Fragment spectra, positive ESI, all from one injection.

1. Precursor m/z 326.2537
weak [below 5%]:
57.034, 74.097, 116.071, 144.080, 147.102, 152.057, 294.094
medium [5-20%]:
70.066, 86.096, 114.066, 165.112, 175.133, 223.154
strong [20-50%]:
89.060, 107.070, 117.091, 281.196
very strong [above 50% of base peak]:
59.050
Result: Tentatively PPG (5), CC(O)COC(C)COC(C)COC(C)COC(C)CO (C15H32O6, [M+NH4]+). Confidence 0.51. Observed at 278 s.
Annotated peaks: 281.196 C13H29O6+ (C2H7N lost); 223.154 C10H23O5+; 175.133 C9H19O3+; 165.112 C7H17O4+; 117.091 C6H13O2+; 107.070 C4H11O3+; 89.060 C4H9O2+; 59.050 C3H7O+; 57.034 C3H5O+
Structure candidates for C15H32O6 [M+NH4]+, most likely first: 51% PPG (5), CC(O)COC(C)COC(C)COC(C)COC(C)CO; 3% CC(O)COC(C)COCC(C)OCC(C)OCC(C)O; 46% other

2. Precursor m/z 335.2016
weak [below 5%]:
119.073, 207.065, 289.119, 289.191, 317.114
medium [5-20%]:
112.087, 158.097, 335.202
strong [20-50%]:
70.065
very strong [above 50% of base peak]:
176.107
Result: Low-mass fragments fit 158.097 C11H12N+, 112.087 C5H10N3+, 70.065 C4H8N+. Commonly read as 70.065 (proline immonium), though other structures fit. Formula: undetermined. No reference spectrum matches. Observed at 278 s.

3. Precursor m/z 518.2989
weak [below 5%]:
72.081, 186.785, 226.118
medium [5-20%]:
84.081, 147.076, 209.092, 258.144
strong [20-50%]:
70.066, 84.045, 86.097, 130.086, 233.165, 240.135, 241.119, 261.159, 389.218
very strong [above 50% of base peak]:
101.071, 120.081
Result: Low-mass fragments fit 147.076 C5H11N2O3+, 130.086 C6H12NO2+, 120.081 C8H10N+, 101.071 C4H9N2O+, 86.097 C5H12N+, 84.081 C5H10N+, 84.045 C4H6NO+, 70.066 C4H8N+. Commonly read as 120.081 (phenylalanine immonium), 86.097 (leucine or isoleucine immonium), 84.045 (glutamate or glutamine fragment), though other structures fit. Formula: undetermined. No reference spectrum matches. Observed at 279 s.

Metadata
MS platform: Q Exactive
Run details: material: Burger; extract: methanol-water 1:1; method: reverse phase C18, positive ESI, Q Exactive
Data set: Burger ingredients common human diet
Accession: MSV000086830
